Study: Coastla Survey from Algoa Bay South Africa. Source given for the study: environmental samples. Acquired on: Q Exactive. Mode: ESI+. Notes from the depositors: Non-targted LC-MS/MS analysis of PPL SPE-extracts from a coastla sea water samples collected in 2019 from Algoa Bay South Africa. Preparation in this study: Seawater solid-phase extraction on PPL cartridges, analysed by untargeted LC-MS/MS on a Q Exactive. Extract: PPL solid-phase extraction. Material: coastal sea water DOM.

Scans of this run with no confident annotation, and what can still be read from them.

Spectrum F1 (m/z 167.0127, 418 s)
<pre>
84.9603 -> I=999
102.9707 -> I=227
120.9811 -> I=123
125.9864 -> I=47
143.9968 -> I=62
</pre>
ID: Likely inorganic or metal-containing ion.

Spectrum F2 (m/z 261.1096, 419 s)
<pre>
159.0811 -> I=44 [C11H11O+ (loss of C2H7NaO3)]
173.1325 -> I=45
187.1113 -> I=37 [C13H15O+ (loss of H3NaO3)]
201.0907 -> I=50 [C13H13O2+ (loss of H5NaO2)]
201.1272 -> I=52
215.1058 -> I=39
215.1406 -> I=65
243.1003 -> I=82 [C13H16NaO3+ (loss of H2O)]
243.1375 -> I=110
261.1092 -> I=999 [precursor]
</pre>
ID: C13H18NaO4+; most likely C13H18O4 as [M+Na]+. No structure assigned.

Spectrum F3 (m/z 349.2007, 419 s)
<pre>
119.0861 -> I=167 [C9H11+]
123.0807 -> I=147 [C8H11O+]
159.1170 -> I=152
285.1851 -> I=191 [C19H25O2+ (loss of CH2O2 + H2O)]
303.1601 -> I=154 [C18H23O4+ (loss of C2H6O)]
313.1799 -> I=289 [C20H25O3+ (loss of 2 H2O)]
331.1533 -> I=250
331.1906 -> I=455 [C20H27O4+ (loss of H2O)]
332.1936 -> I=179
349.1999 -> I=999 [precursor]
</pre>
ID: C20H29O5+; most likely C20H28O5 as [M+H]+. No structure assigned.

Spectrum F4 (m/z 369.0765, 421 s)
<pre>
101.0601 -> I=171 [C5H9O2+]
102.0637 -> I=74
109.0764 -> I=44 [C6H9N2+]
141.0659 -> I=263 [C6H9N2O2+]
158.9762 -> I=159 [C7H5Cl2+]
176.0391 -> I=52 [C11H9Cl+•]
181.0974 -> I=73 [C9H13N2O2+ (loss of C8H6Cl2O)]
200.9871 -> I=65 [C9H7Cl2O+ (loss of C8H12N2O2)]
327.0296 -> I=264 [C14H13Cl2N2O3+ (loss of C3H6)]
369.0771 -> I=999 [precursor]
</pre>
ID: C17H19Cl2N2O3+; most likely C17H18Cl2N2O3 as [M+H]+. No structure assigned.

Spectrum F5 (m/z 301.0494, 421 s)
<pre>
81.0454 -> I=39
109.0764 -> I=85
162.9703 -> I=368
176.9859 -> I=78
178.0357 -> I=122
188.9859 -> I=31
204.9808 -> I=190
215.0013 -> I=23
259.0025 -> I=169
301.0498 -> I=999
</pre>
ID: Losses from the precursor: C3H6 to 259.0025. Small ions: 109.0764 C6H9N2+, 81.0454 C4H5N2+.

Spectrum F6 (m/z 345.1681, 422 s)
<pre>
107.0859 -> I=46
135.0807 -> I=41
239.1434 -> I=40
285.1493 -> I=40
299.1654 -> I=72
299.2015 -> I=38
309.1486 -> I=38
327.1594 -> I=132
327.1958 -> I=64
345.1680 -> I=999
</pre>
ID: Losses from the precursor: H2O to 327.1594, 2 H2O to 309.1486. Small ions: 107.0859 C8H11+.

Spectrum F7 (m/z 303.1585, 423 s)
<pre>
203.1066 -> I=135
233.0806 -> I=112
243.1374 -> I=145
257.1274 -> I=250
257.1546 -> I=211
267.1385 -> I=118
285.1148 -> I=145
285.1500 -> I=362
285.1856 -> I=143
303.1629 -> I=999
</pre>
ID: Losses from the precursor: H2O to 285.1500, 2 H2O to 267.1385, CH2O2 to 257.1546, C2H4O2 to 243.1374.

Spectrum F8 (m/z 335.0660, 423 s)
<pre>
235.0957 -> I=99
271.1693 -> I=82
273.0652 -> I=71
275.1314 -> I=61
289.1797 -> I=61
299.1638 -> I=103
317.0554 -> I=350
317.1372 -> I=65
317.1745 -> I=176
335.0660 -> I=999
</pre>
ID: Losses from the precursor: H2O to 317.0554.

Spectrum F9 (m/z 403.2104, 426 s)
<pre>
107.0859 -> I=225 [C8H11+]
119.0858 -> I=171 [C9H11+]
159.1173 -> I=162
339.1954 -> I=195 [C22H27O3+ (loss of CH2O2 + H2O)]
357.2071 -> I=155 [C22H29O4+ (loss of CH2O2)]
367.1921 -> I=221 [C23H27O4+ (loss of 2 H2O)]
385.1617 -> I=249
385.2030 -> I=335 [C23H29O5+ (loss of H2O)]
385.2398 -> I=212
403.2120 -> I=999 [precursor]
</pre>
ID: Ion formula probably C23H31O6+.

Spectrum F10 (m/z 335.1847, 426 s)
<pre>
235.0960 -> I=262
257.1540 -> I=258 [C17H21O2+ (loss of C2H6O3)]
271.1696 -> I=430 [C18H23O2+ (loss of CH2O2 + H2O)]
289.1801 -> I=381 [C18H25O3+ (loss of CH2O2)]
290.0919 -> I=398
299.1644 -> I=369 [C19H23O3+ (loss of 2 H2O)]
317.0550 -> I=913
317.1383 -> I=375
317.1743 -> I=808
335.1838 -> I=999 [precursor]
</pre>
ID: Ion formula probably C19H27O5+.

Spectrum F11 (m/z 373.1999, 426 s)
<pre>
95.0862 -> I=338 [C7H11+]
123.0808 -> I=342 [C8H11O+]
157.1018 -> I=319 [C12H13+]
173.0964 -> I=388 [C12H13O+]
309.1851 -> I=379 [C21H25O2+ (loss of CH2O2 + H2O)]
327.1960 -> I=393 [C21H27O3+ (loss of CH2O2)]
337.1798 -> I=373 [C22H25O3+ (loss of 2 H2O)]
355.1525 -> I=439
355.1905 -> I=999 [C22H27O4+ (loss of H2O)]
355.2271 -> I=295
</pre>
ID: Ion formula probably C22H29O5+.

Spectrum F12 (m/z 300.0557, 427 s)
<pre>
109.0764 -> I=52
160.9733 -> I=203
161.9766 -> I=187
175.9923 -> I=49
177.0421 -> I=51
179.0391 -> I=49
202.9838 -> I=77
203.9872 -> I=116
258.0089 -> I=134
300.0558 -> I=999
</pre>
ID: Losses from the precursor: C3H6 to 258.0089.

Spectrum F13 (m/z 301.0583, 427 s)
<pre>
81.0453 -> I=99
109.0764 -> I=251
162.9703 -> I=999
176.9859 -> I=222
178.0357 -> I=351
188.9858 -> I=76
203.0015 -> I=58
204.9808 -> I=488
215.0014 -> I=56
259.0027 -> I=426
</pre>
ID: Small ions: 109.0764 C6H9N2+, 81.0453 C4H5N2+.

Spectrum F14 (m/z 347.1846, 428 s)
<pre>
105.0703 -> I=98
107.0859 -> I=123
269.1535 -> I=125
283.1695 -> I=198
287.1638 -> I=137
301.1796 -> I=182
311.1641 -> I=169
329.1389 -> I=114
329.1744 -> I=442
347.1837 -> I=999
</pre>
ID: Losses from the precursor: H2O to 329.1744, 2 H2O to 311.1641, CH2O2 to 301.1796, CH2O2 + H2O to 283.1695. Small ions: 107.0859 C8H11+, 105.0703 C8H9+.

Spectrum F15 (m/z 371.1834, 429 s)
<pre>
107.0861 -> I=62 [C8H11+]
123.0811 -> I=44 [C8H11O+]
135.0806 -> I=59
141.0658 -> I=77
160.9732 -> I=51
325.1804 -> I=42
329.0263 -> I=96
353.1379 -> I=44
353.1753 -> I=87
371.1842 -> I=999 [precursor]
</pre>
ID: C20H28NaO5+; most likely C20H28O5 as [M+Na]+. No structure assigned. This ion alone may not settle the call.

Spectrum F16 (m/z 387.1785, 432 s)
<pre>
99.0445 -> I=43 [C5H7O2+]
107.0859 -> I=47 [C8H11+]
135.0805 -> I=55
145.1013 -> I=47
323.2013 -> I=54
341.1755 -> I=54
351.1950 -> I=63
369.1678 -> I=124 [C20H26NaO5+ (loss of H2O)]
369.2083 -> I=118
387.1772 -> I=999 [precursor]
</pre>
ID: C20H28NaO6+; most likely C20H28O6 as [M+Na]+. No structure assigned. A better scan would help confirm this.

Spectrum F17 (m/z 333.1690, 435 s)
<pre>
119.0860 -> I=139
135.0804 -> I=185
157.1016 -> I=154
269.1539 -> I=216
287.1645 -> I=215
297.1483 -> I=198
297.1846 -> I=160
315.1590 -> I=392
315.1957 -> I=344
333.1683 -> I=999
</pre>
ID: Losses from the precursor: H2O to 315.1590, 2 H2O to 297.1483, CH2O2 to 287.1645, CH2O2 + H2O to 269.1539. Small ions: 157.1016 C12H13+, 119.0860 C9H11+.

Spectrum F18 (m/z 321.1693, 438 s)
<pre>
93.0701 -> I=202 [C7H9+]
107.0860 -> I=248 [C8H11+]
145.1019 -> I=208
243.1378 -> I=260 [C16H19O2+ (loss of C2H6O3)]
257.1541 -> I=308 [C17H21O2+ (loss of CH2O2 + H2O)]
261.1489 -> I=273 [C16H21O3+ (loss of C2H4O2)]
275.1644 -> I=311 [C17H23O3+ (loss of CH2O2)]
303.1592 -> I=652 [C18H23O4+ (loss of H2O)]
303.1960 -> I=392
321.1687 -> I=999 [precursor]
</pre>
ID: C18H25O5+; most likely C18H24O5 as [M+H]+. No structure assigned.

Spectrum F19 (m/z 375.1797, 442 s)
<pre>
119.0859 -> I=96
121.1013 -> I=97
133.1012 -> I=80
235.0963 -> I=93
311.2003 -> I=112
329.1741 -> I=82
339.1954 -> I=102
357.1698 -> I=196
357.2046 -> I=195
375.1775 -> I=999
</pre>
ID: Losses from the precursor: H2O to 357.1698, CH2O2 to 329.1741. Small ions: 119.0859 C9H11+.

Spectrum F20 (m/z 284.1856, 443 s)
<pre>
97.0654 -> I=223 [C6H9O+ (loss of C9H17NO3)]
113.0965 -> I=266 [C7H13O+ (loss of C8H13NO3)]
155.1067 -> I=999 [C9H15O2+ (loss of C6H11NO2)]
163.0753 -> I=250
185.0711 -> I=332
213.0656 -> I=293
221.1535 -> I=274 [C14H21O2+ (loss of CH5NO2)]
224.0820 -> I=531
249.1484 -> I=416 [C15H21O3+ (loss of H2O + NH3)]
267.1589 -> I=466 [C15H23O4+ (loss of NH3)]
</pre>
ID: Ion formula probably C15H26NO4+. A better scan would help confirm this.

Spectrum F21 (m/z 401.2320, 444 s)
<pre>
95.0497 -> I=227 [C6H7O+]
107.0861 -> I=264 [C8H11+]
119.0860 -> I=271 [C9H11+]
133.1013 -> I=245
145.1015 -> I=303
149.0964 -> I=248 [C10H13O+]
175.1120 -> I=302 [C12H15O+]
383.1837 -> I=414
383.2249 -> I=423
401.2344 -> I=999 [precursor]
</pre>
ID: C24H33O5+; most likely C24H32O5 as [M+H]+. No structure assigned.

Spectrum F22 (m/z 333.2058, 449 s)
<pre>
107.0858 -> I=237 [C8H11+]
133.1012 -> I=251
159.1168 -> I=244
269.1538 -> I=267 [C18H21O2+ (loss of C2H8O2)]
287.1640 -> I=372 [C18H23O3+ (loss of C2H6O)]
297.1479 -> I=282
297.1850 -> I=318 [C20H25O2+ (loss of 2 H2O)]
315.1591 -> I=574
315.1959 -> I=553 [C20H27O3+ (loss of H2O)]
333.2058 -> I=999 [precursor]
</pre>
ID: C20H29O4+; most likely C20H28O4 as [M+H]+. No structure assigned.

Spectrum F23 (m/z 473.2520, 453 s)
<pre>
93.0702 -> I=775 [C7H9+]
95.0860 -> I=850 [C7H11+]
121.1018 -> I=760
133.1017 -> I=742
135.0802 -> I=745
159.1169 -> I=759
163.1121 -> I=796 [C11H15O+]
173.0966 -> I=999 [C12H13O+]
437.2310 -> I=761
455.2433 -> I=787 [C27H35O6+ (loss of H2O)]
</pre>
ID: Ion formula probably C27H37O7+.

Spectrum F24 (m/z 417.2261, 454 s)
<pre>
95.0859 -> I=127 [C7H11+]
119.0858 -> I=148 [C9H11+]
123.0805 -> I=137 [C8H11O+]
133.1015 -> I=164
135.0804 -> I=143
145.1012 -> I=161
159.1171 -> I=128
399.1764 -> I=151
399.2197 -> I=313
417.2275 -> I=999 [precursor]
</pre>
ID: Ion formula probably C24H33O6+.

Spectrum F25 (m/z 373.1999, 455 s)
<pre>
95.0862 -> I=59 [C7H11+]
107.0859 -> I=58 [C8H11+]
119.0858 -> I=75 [C9H11+]
133.1014 -> I=68
309.1853 -> I=80 [C21H25O2+ (loss of CH2O2 + H2O)]
327.1952 -> I=70 [C21H27O3+ (loss of CH2O2)]
355.1526 -> I=66
355.1905 -> I=187 [C22H27O4+ (loss of H2O)]
355.2271 -> I=73
373.1998 -> I=999 [precursor]
</pre>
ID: Ion formula probably C22H29O5+.

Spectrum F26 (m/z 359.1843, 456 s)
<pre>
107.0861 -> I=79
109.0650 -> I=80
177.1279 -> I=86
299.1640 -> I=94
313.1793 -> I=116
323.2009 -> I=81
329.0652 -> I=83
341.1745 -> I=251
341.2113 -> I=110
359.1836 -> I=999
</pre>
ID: Losses from the precursor: H2O to 341.1745, CH2O2 to 313.1793, C2H4O2 to 299.1640. Small ions: 109.0650 C7H9O+, 107.0861 C8H11+.

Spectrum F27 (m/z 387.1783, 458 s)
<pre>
95.0859 -> I=58 [C7H11+]
107.0860 -> I=64 [C8H11+]
109.0650 -> I=47 [C7H9O+]
121.1014 -> I=52
161.0962 -> I=55 [C11H13O+]
323.1638 -> I=49
351.1942 -> I=60
369.1692 -> I=119 [C20H26NaO5+ (loss of H2O)]
369.2052 -> I=120
387.1773 -> I=999 [precursor]
</pre>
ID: C20H28NaO6+; most likely C20H28O6 as [M+Na]+. No structure assigned. A better scan would help confirm this.

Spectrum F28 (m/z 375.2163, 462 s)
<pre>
105.0701 -> I=112 [C8H9+]
107.0858 -> I=117 [C8H11+]
123.0805 -> I=121 [C8H11O+]
133.1013 -> I=117
311.2004 -> I=132 [C21H27O2+ (loss of CH2O2 + H2O)]
329.2109 -> I=129 [C21H29O3+ (loss of CH2O2)]
339.1957 -> I=129 [C22H27O3+ (loss of 2 H2O)]
357.1684 -> I=197
357.2057 -> I=277 [C22H29O4+ (loss of H2O)]
375.2159 -> I=999 [precursor]
</pre>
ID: C22H31O5+; most likely C22H30O5 as [M+H]+. No structure assigned.

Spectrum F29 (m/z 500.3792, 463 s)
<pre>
93.0706 -> I=69 [C7H9+]
95.0863 -> I=65 [C7H11+]
109.1016 -> I=75 [C8H13+]
115.0758 -> I=110 [C6H11O2+]
117.0913 -> I=999 [C6H13O2+]
121.1014 -> I=65
149.0963 -> I=72 [C10H13O+]
175.1329 -> I=442 [C9H19O3+]
233.1734 -> I=181
483.3488 -> I=74
</pre>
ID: Likely PPG (8), CC(O)COC(C)COC(C)COC(C)COC(C)COC(C)COC(C)COC(C)CO (C24H50O9, [M+NH4]+).
Possible structures for C24H50O9 [M+NH4]+ (probability): PPG (8), CC(O)COC(C)COC(C)COC(C)COC(C)COC(C)COC(C)COC(C)CO: 71%; OCCCOCCCOCCCOCCCOCCCOCCCOCCCOCCCO: 5%; CC(O)COC(C)COC(C)COC(C)COCC(C)OCC(C)OCC(C)OCC(C)O: 4%; not listed: 20%

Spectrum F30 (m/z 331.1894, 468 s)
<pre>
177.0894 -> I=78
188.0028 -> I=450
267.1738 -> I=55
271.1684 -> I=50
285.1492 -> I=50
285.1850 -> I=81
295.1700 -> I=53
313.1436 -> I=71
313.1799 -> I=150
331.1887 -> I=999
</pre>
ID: Losses from the precursor: H2O to 313.1799, 2 H2O to 295.1700, CH2O2 to 285.1850, CH2O2 + H2O to 267.1738.

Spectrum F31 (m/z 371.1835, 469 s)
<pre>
95.0859 -> I=41 [C7H11+]
107.0859 -> I=44 [C8H11+]
123.0806 -> I=37 [C8H11O+]
133.1012 -> I=38
307.1695 -> I=34
325.1794 -> I=44
353.1377 -> I=60
353.1766 -> I=82
353.2121 -> I=44
371.1830 -> I=999 [precursor]
</pre>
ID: C20H28NaO5+; most likely C20H28O5 as [M+Na]+. No structure assigned. This ion alone may not settle the call.

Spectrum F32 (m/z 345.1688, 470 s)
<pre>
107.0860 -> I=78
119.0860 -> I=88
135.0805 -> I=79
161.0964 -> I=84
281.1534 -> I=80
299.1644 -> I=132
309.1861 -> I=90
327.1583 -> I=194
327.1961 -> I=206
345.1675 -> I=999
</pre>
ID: Losses from the precursor: H2O to 327.1583, CH2O2 to 299.1644, CH2O2 + H2O to 281.1534. Small ions: 119.0860 C9H11+, 107.0860 C8H11+.

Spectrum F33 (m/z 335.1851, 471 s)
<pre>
119.0858 -> I=318 [C9H11+]
121.1015 -> I=333
159.1168 -> I=350
191.9971 -> I=394
271.1696 -> I=389 [C18H23O2+ (loss of CH2O2 + H2O)]
289.1796 -> I=393 [C18H25O3+ (loss of CH2O2)]
299.1641 -> I=315 [C19H23O3+ (loss of 2 H2O)]
317.1744 -> I=737
317.2115 -> I=533
335.1841 -> I=999 [precursor]
</pre>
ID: Composition C19H27O5+; not identified further.

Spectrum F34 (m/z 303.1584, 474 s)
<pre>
107.0857 -> I=103 [C8H11+ (loss of C10H12O4)]
177.0908 -> I=115 [C11H13O2+ (loss of C7H10O2)]
219.1017 -> I=105 [C13H15O3+ (loss of C5H8O)]
243.1372 -> I=96
257.1540 -> I=137 [C17H21O2+ (loss of CH2O2)]
257.1891 -> I=103
261.1480 -> I=212
285.1489 -> I=241 [C18H21O3+ (loss of H2O)]
285.1853 -> I=189
303.1587 -> I=999 [precursor]
</pre>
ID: Ion formula probably C18H23O4+.
